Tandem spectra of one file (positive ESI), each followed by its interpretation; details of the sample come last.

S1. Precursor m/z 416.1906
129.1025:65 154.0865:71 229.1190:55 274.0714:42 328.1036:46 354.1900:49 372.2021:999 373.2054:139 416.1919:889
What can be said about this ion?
Fragments with one fitting formula: 154.0865 C8H12NO2+, 129.1025 C6H13N2O+. Eluted at 47 s.

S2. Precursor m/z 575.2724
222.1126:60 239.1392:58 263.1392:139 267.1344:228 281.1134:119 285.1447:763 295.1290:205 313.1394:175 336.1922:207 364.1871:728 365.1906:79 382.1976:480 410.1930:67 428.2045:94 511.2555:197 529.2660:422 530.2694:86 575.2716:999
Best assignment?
Neutral losses: CH2O2 to 529.2660, CH2O2 + H2O to 511.2555. Tentative composition C28H39N4O9+. (p = 0.56). Eluted at 173 s.

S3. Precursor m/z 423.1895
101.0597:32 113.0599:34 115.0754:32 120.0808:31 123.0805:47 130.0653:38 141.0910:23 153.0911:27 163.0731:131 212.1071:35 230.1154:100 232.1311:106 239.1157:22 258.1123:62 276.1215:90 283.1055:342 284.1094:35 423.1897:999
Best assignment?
Tentative composition C22H28N2NaO5+. (p = 0.66). Eluted at 270 s.

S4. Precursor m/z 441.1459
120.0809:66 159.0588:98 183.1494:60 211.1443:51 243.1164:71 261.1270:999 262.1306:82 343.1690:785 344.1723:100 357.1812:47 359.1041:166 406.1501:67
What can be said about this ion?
Neutral losses: H3PO4 to 343.1690. Eluted at 191 s.

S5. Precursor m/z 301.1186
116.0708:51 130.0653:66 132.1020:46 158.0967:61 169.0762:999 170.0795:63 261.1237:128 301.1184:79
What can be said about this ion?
Neutral losses: C5H8O4 to 169.0762. Likely formula C16H16N2O4 ([M+H]+, ion C16H17N2O4+). (p = 0.77). Eluted at 123 s.
Ranked candidates for C16H16N2O4 [M+H]+: OCC1OC(n2cnc3cc4ccccc4cc32)C(O)C1O: 0.09; OCC1OC(n2cnc3c4ccccc4ccc32)C(O)C1O: 0.07; none of these: 0.84

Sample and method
Species: Mitsuaria sp. BK041
MS platform: Q Exactive
Preparation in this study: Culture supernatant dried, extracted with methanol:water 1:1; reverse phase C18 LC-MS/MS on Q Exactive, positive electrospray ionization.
Medium: R2A
Material: culture supernatant
Strain: Mitsuaria sp. BK041
Method: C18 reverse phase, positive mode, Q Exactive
Extract: methanol-water (1:1)
Title: Populus trees 153 microbial isolates
